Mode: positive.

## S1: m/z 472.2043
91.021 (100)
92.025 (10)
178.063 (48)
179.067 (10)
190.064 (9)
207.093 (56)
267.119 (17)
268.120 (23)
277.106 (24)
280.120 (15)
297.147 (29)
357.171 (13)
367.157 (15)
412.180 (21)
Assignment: Mass differences fit C2H4O2 to 412.180. Eluted at 132 s.

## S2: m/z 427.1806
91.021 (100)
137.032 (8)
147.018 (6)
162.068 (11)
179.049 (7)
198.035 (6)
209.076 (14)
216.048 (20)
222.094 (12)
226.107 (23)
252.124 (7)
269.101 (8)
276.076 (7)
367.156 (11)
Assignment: Mass differences fit C2H4O2 to 367.156. Formula candidates: C22H27N4O3S+ (96% of fragment height). Eluted at 140 s.

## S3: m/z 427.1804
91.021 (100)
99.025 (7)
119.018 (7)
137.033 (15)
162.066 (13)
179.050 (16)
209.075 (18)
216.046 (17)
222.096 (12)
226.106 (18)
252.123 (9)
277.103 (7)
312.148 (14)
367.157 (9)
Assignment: Formula candidates: C22H27N4O3S+ (89% of fragment height). Eluted at 142 s.

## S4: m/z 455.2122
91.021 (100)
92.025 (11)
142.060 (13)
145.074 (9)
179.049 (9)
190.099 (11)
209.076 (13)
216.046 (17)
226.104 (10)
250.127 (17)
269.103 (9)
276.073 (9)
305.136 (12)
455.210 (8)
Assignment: Formula candidates: C24H31N4O3S+ (100% of fragment height). Eluted at 209 s.

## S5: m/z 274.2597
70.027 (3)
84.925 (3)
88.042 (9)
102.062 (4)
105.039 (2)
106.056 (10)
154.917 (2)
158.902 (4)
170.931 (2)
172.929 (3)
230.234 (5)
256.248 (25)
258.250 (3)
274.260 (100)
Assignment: Mass differences fit H2O to 256.248. Low-mass fragments fit 70.027 C3H4NO+. Eluted at 215 s.

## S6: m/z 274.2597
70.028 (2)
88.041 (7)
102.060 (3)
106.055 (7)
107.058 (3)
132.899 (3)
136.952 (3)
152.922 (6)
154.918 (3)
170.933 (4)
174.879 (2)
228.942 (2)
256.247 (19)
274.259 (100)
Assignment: Mass differences fit H2O to 256.247. Low-mass fragments fit 70.028 C3H4NO+. Eluted at 215 s.

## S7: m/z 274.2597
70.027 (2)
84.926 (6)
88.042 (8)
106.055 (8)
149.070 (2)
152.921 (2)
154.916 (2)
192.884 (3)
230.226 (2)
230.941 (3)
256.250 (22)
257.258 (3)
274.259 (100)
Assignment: Mass differences fit H2O to 256.250. Low-mass fragments fit 70.027 C3H4NO+. Eluted at 217 s.

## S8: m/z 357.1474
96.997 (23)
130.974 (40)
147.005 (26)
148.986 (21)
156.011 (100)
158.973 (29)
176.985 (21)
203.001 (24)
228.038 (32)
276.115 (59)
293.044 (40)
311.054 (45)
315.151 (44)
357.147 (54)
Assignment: Probably not a sample metabolite as such: iron adduct ion, FeC15H29N2O4+. Eluted at 243 s.

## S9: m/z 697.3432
84.925 (1)
290.196 (1)
347.086 (2)
357.152 (3)
393.461 (1)
437.186 (1) [C15H33O14+]
443.146 (1)
535.288 (11) [C27H44NaO9+]
536.295 (4)
697.342 (100) [C33H54NaO14+ (precursor)]
Assignment: Likely formula C33H54O14 ([M+Na]+, ion C33H54NaO14+). Eluted at 251 s.

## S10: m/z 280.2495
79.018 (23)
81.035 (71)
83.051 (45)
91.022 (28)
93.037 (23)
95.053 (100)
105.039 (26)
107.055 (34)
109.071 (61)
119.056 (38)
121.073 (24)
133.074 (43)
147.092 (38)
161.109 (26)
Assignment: No confident match or formula. Eluted at 279 s.

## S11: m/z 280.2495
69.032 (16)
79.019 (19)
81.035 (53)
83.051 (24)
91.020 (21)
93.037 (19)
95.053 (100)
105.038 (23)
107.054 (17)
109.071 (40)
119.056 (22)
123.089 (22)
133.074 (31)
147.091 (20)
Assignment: Not annotated. Eluted at 287 s.

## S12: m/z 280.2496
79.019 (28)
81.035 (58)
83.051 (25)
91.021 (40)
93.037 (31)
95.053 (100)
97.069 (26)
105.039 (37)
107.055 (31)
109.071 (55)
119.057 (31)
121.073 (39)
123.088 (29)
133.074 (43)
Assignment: No annotation. Eluted at 290 s.

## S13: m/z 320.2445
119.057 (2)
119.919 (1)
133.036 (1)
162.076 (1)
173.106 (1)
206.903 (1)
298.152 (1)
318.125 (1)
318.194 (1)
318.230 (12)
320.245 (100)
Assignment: Formula candidates: C16H34NO5+ (59% of fragment height). Eluted at 290 s.

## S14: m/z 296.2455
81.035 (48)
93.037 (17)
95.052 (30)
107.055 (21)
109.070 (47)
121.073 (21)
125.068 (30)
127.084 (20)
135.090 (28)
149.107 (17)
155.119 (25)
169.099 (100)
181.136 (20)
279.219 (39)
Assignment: Mass differences fit NH3 to 279.219. Low-mass fragments fit 81.035 C5H5O+. Eluted at 297 s.

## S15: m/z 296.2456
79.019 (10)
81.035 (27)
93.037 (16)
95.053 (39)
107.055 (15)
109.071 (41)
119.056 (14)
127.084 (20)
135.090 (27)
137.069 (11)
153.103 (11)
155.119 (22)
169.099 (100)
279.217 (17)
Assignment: Mass differences fit NH3 to 279.217. Low-mass fragments fit 81.035 C5H5O+. Eluted at 298 s.

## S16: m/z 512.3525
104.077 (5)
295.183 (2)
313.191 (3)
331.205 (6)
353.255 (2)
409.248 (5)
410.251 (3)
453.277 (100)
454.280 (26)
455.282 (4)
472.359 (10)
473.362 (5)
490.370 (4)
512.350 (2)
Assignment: Mass differences fit C3H9N to 453.277. Formula candidates: C28H51NO5P+ (83% of fragment height). Eluted at 321 s.

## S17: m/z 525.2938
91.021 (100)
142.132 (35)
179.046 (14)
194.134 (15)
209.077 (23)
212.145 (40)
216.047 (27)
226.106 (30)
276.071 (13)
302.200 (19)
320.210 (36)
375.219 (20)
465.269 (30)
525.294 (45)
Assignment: Mass differences fit C2H4O2 to 465.269. Formula candidates: C26H45N4O3S2+ (100% of fragment height). Eluted at 328 s.

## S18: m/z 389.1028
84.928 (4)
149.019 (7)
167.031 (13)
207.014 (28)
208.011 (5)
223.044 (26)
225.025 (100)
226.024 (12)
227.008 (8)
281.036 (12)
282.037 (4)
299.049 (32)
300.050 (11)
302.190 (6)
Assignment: Formula candidates: C15H21N2O8S+ (87% of fragment height). Eluted at 336 s.

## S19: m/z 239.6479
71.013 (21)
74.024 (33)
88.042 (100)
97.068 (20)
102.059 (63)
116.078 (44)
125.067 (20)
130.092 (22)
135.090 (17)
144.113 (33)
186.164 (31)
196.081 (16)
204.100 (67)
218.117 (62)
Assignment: No annotation. Eluted at 354 s.

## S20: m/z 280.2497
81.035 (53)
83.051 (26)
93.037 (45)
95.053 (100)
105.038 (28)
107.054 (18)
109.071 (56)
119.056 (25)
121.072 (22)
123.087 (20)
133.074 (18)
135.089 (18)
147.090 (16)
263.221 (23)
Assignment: Mass differences fit NH3 to 263.221. Eluted at 369 s.

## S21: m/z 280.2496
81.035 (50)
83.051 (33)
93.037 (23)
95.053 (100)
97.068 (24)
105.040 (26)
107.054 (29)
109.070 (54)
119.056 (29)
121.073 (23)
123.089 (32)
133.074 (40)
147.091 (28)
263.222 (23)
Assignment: Mass differences fit NH3 to 263.222. Eluted at 371 s.

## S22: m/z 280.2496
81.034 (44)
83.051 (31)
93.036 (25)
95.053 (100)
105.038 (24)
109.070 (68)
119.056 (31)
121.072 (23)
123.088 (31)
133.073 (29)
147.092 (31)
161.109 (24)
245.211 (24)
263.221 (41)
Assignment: Mass differences fit NH3 to 263.221, H2O + NH3 to 245.211. Eluted at 372 s.

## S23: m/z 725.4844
154.100 (1)
256.072 (2)
357.194 (2) [C18H29O7+]
725.483 (100) [C40H69O11+ (precursor)]
Assignment: [M+H]+ of C40H68O11; best candidate, uncertain: Nigericin, COC1CC(CC2CCC(C)C(C(C)C(=O)O)O2)OC2(OC(C)(C3CCC(C)(C4OC(C5OC(O)(CO)C(C)CC5C)CC4C)O3)CC2C)C1C. Eluted at 419 s.

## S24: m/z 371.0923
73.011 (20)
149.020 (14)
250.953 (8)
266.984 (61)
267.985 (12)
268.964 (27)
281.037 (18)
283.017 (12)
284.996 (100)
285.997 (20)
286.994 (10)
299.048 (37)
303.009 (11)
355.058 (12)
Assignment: Formula candidates: C15H19N2O7S+ (77% of fragment height). Eluted at 429 s.

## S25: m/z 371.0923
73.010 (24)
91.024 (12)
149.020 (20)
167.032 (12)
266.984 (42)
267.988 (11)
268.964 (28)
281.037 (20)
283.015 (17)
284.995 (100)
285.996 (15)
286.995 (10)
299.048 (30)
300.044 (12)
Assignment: Formula candidates: C15H19N2O7S+ (81% of fragment height). Eluted at 432 s.

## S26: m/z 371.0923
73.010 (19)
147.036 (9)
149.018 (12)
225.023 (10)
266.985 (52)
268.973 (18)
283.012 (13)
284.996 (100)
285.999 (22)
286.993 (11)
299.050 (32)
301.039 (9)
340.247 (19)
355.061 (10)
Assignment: Formula candidates: C15H19N2O7S+ (73% of fragment height). Eluted at 434 s.

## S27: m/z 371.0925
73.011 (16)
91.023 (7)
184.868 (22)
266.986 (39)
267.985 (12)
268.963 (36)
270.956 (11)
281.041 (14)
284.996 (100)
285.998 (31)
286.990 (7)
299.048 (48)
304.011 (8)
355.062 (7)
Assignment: Formula candidates: C15H19N2O7S+ (65% of fragment height). Eluted at 467 s.

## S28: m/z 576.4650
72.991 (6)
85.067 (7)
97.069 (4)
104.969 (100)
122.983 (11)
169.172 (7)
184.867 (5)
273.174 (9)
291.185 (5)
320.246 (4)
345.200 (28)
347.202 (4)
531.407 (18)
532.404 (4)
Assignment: Mass differences fit C2H7N to 531.407. Low-mass fragments fit 72.991 C2HO3+. Eluted at 539 s.

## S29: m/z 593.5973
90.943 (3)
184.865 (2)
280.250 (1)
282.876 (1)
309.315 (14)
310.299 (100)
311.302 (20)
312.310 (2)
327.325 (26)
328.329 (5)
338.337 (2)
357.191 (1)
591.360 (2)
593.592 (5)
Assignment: Formula candidates: C38H77N2O2+ (57% of fragment height). Eluted at 554 s.

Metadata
Organism or sample type: Cyanobacteria
MS platform: maXis
Study design: Cyanobacteria crude extracts and solid-phase extraction (SPE) fractions were analysed by LC-MS/MS for molecular networking. The runs include extracts, fractions, pooled QC and methanol blanks, with no designed comparison between conditions.
Method: C18 reversed phase, ESI, maXis Q-TOF
Dataset: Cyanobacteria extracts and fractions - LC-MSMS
Keywords: Cyanobacteria
